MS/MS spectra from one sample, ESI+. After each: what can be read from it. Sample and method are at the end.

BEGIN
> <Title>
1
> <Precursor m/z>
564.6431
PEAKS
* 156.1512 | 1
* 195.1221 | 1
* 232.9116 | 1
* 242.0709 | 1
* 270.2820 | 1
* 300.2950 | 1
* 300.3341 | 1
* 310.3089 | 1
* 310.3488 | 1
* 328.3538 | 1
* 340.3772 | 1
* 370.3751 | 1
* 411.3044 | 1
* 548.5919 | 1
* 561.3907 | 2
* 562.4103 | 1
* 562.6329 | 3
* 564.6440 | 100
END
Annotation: Ion formula probably C39H82N+. Eluted at 10.3 min.

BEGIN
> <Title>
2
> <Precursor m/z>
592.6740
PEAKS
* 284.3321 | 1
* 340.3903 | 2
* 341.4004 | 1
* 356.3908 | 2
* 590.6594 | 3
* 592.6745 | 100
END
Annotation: Composition C41H86N+; not identified further. A better scan would help confirm this. Eluted at 11.0 min.

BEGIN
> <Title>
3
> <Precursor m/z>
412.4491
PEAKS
* 258.2793 | 4 (C16H36NO+)
* 272.2927 | 3
* 282.3159 | 5 (C19H40N+)
* 283.3156 | 2
* 284.3276 | 6
* 300.3257 | 14 (C19H42NO+)
* 325.3647 | 2
* 338.3767 | 21
* 339.3908 | 3
* 340.3326 | 2
* 340.3592 | 4 (C22H46NO+)
* 340.3958 | 6 (C23H50N+)
* 352.3955 | 2
* 356.3335 | 3
* 356.3881 | 100 (C23H50NO+)
* 357.3896 | 21
* 358.4045 | 3
* 392.4223 | 5
* 394.4324 | 2
* 410.4359 | 55
* 412.4492 | 6 (C27H58NO+ (precursor))
END
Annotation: Ion formula probably C27H58NO+. Eluted at 10.7 min.

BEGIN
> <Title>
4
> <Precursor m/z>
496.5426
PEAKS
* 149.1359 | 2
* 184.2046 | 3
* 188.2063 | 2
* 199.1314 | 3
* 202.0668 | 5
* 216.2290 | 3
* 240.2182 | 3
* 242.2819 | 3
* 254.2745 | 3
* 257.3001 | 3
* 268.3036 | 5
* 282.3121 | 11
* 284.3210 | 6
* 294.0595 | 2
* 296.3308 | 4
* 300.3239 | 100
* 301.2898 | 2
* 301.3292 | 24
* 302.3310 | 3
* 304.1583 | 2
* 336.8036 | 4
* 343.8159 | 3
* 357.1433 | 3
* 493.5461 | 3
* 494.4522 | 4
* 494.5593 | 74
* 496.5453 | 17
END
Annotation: Ion formula probably C33H70NO+. A better scan would help confirm this. Eluted at 10.9 min.

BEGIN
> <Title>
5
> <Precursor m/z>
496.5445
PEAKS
* 226.2496 | 3
* 282.3141 | 15
* 283.3141 | 3
* 284.3260 | 5
* 285.3323 | 3
* 297.3371 | 2
* 300.3265 | 100 (C19H42NO+)
* 301.3280 | 12
* 302.3299 | 3
* 315.3080 | 2
* 369.4046 | 2
* 477.5149 | 2
* 493.5626 | 3
* 494.5659 | 54
* 496.5508 | 8 (C33H70NO+ (precursor))
END
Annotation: Ion formula probably C33H70NO+. A better scan would help confirm this. Eluted at 10.8 min.

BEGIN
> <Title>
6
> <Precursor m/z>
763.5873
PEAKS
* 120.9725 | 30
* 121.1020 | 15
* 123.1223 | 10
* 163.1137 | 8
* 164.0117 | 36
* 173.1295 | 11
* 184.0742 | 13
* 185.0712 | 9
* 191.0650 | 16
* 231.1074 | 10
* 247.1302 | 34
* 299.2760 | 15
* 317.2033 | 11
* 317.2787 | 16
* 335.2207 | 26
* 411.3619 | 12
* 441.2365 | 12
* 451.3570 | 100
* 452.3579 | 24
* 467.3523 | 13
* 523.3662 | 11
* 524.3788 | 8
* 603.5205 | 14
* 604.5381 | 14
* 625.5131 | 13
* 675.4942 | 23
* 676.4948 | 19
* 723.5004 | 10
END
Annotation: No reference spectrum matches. Formula: undetermined. Small ions: 163.1137 C11H15O+, 121.1020 C9H13+. Eluted at 11.1 min.

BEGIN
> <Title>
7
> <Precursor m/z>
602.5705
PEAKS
* 107.0900 | 2
* 151.1054 | 3
* 265.0865 | 2
* 267.2666 | 4
* 283.2629 | 100 (C18H35O2+)
* 284.2675 | 17
* 285.2745 | 3
* 309.2763 | 25
* 310.2770 | 4
* 323.3300 | 3
* 389.3269 | 3
* 437.3286 | 4
* 528.4193 | 2
* 602.5726 | 4 (C36H76NO5+ (precursor))
END
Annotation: Likely formula C36H72O5 ([M+NH4]+, ion C36H76NO5+). A better scan would help confirm this. Eluted at 10.5 min.
Ranked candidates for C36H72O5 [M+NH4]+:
  2-[2-(2-tetradecoxyethoxy)ethoxy]ethyl hexadecanoate, CCCCCCCCCCCCCCCC(=O)OCCOCCOCCOCCCCCCCCCCCCCC, p=35%
  9,10-dihydroxyoctadecyl 12-hydroxyoctadecanoate, CCCCCCCCC(O)C(O)CCCCCCCCOC(=O)CCCCCCCCCCC(O)CCCCCC, p=11%
  not listed, p=54%

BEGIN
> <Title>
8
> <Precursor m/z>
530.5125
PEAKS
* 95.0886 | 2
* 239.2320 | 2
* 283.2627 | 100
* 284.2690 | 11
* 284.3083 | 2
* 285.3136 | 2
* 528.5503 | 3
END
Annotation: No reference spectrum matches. Tentative formulas, best first: C32H68NO4+ (47% of fragment height). Eluted at 10.8 min.

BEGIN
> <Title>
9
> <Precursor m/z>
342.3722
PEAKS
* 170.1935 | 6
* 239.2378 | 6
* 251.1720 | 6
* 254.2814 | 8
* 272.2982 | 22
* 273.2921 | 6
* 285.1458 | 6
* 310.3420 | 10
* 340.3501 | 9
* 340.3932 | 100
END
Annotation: Ion formula probably C22H48NO+. This spectrum alone may not be enough to confirm it. Eluted at 10.7 min.

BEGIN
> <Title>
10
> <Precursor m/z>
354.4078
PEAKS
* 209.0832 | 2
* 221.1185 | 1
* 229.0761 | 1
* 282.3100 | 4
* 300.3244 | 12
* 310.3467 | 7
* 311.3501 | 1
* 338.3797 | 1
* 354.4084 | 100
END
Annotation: Composition C24H52N+; not identified further. Eluted at 11.1 min.

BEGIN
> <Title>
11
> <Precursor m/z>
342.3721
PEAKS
* 100.1092 | 2
* 114.1330 | 7
* 142.1598 | 5 (C9H20N+)
* 146.1516 | 2
* 156.1677 | 3
* 184.2124 | 3
* 198.2189 | 8
* 201.0406 | 2
* 212.2359 | 6
* 226.2572 | 4
* 240.2664 | 6
* 254.2838 | 100 (C17H36N+)
* 255.2875 | 15
* 256.2997 | 11 (C17H38N+)
* 269.3075 | 2
* 272.2941 | 39 (C17H38NO+)
* 273.2995 | 7
* 274.3045 | 2
* 282.3194 | 18
* 283.3213 | 5
* 296.3333 | 2
* 300.3268 | 2
* 310.3479 | 8 (C21H44N+)
* 340.3936 | 44
* 342.3729 | 10 (C22H48NO+ (precursor))
END
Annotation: Ion formula probably C22H48NO+. This spectrum alone may not be enough to confirm it. Eluted at 10.4 min.

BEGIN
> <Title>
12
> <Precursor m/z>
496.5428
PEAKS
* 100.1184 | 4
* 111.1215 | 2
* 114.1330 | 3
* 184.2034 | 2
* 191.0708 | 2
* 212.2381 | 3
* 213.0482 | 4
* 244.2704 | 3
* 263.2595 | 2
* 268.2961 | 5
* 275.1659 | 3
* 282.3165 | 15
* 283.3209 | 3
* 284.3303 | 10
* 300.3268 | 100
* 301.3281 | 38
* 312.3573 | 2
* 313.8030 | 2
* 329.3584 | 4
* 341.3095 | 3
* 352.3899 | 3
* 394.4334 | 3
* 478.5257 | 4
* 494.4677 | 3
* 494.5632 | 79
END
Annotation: Ion formula probably C33H70NO+. A better scan would help confirm this. Eluted at 11.0 min.

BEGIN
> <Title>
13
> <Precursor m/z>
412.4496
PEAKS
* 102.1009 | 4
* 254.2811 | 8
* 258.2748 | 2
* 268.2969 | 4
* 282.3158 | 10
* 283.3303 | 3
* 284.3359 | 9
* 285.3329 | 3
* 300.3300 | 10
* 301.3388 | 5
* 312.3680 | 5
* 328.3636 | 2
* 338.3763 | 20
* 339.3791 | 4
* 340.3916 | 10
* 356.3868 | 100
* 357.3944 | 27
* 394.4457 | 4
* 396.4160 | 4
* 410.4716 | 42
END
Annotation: Ion formula probably C27H58NO+. A better scan would help confirm this. Eluted at 10.5 min.

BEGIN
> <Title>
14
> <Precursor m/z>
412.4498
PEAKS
* 170.1918 | 2
* 184.2079 | 3
* 254.2901 | 3
* 258.2864 | 3
* 272.2905 | 2
* 282.3136 | 6
* 284.3328 | 6 (C19H42N+)
* 300.3250 | 17
* 310.3503 | 2
* 338.3365 | 2
* 338.3782 | 23 (C23H48N+)
* 339.3835 | 4
* 340.3950 | 5 (C23H50N+)
* 356.3882 | 100 (C23H50NO+)
* 357.3907 | 20
* 358.4014 | 3
* 396.3864 | 2
* 410.3899 | 2
* 410.4324 | 22
* 410.4689 | 33
* 412.4514 | 2 (C27H58NO+ (precursor))
END
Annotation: Ion formula probably C27H58NO+. A better scan would help confirm this. Eluted at 10.7 min.

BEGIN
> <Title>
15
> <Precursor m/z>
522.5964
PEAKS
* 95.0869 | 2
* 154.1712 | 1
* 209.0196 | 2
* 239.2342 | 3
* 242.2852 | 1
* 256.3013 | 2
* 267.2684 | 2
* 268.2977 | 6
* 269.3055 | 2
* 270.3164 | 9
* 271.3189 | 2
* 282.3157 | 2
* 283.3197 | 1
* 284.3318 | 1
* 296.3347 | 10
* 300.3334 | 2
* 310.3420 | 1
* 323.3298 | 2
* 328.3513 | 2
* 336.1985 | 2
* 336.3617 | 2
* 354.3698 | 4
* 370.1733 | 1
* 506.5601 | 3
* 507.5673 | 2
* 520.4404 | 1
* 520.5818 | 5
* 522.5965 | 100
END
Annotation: Composition C36H76N+; not identified further. Eluted at 11.0 min.

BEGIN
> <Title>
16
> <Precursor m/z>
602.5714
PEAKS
* 95.0951 | 4
* 151.1001 | 3
* 163.1160 | 4
* 239.0538 | 4
* 267.2715 | 3
* 283.2633 | 100 (C18H35O2+)
* 284.2642 | 26
* 284.3351 | 3
* 285.2685 | 3
* 298.3359 | 3
* 309.2757 | 5
* 369.3002 | 3
* 564.6728 | 3
END
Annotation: Ion formula probably C36H76NO5+. A better scan would help confirm this. Eluted at 10.5 min.
Ranked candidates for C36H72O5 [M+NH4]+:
  2-[2-(2-tetradecoxyethoxy)ethoxy]ethyl hexadecanoate, CCCCCCCCCCCCCCCC(=O)OCCOCCOCCOCCCCCCCCCCCCCC, p=31%
  9,10-dihydroxyoctadecyl 12-hydroxyoctadecanoate, CCCCCCCCC(O)C(O)CCCCCCCCOC(=O)CCCCCCCCCCC(O)CCCCCC, p=9%
  not listed, p=60%

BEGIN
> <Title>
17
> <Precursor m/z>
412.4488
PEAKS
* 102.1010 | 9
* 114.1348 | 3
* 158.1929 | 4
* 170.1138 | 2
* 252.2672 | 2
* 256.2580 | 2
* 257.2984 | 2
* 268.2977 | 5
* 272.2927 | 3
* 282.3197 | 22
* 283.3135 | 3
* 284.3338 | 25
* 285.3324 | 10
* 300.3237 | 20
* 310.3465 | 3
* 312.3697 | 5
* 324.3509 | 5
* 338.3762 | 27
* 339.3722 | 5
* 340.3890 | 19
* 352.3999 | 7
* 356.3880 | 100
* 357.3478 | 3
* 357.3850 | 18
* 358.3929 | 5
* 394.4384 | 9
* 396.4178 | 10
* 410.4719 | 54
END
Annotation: Ion formula probably C27H58NO+. A better scan would help confirm this. Eluted at 10.5 min.

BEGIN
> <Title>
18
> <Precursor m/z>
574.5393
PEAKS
* 283.2625 | 100 (C18H35O2+)
* 284.2659 | 20
* 285.2675 | 2
END
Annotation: Tentatively 2-[2-(2-dodecoxyethoxy)ethoxy]ethyl hexadecanoate, CCCCCCCCCCCCCCCC(=O)OCCOCCOCCOCCCCCCCCCCCC or a related isomer (C34H68O5, [M+NH4]+). Eluted at 10.5 min.
Ranked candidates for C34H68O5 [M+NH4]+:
  2-[2-(2-dodecoxyethoxy)ethoxy]ethyl hexadecanoate, CCCCCCCCCCCCCCCC(=O)OCCOCCOCCOCCCCCCCCCCCC, p=52%
  tetradecyl 4-[2-(2-dodecoxyethoxy)ethoxy]butanoate, CCCCCCCCCCCCCCOC(=O)CCCOCCOCCOCCCCCCCCCCCC, p=3%
  not listed, p=45%

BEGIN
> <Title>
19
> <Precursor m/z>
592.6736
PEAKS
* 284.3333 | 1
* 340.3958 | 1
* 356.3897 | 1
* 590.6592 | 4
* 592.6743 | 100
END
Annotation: Composition C41H86N+; not identified further. Eluted at 10.9 min.

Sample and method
Organism or sample type: Trachymyrmex septentrionalis
MS platform: impact
Study design: Extracts of Trachymyrmex septentrionalis fungus garden and ants (adults, and treated groups) colonized or treated with three Trichoderma strains, compared with PBS control. The design aims to profile metabolites produced by Trichoderma in fungus gardens.
This injection: treatment: Trichoderma sp. JKS1884; extract: dichloromethane-methanol 2:1
Project: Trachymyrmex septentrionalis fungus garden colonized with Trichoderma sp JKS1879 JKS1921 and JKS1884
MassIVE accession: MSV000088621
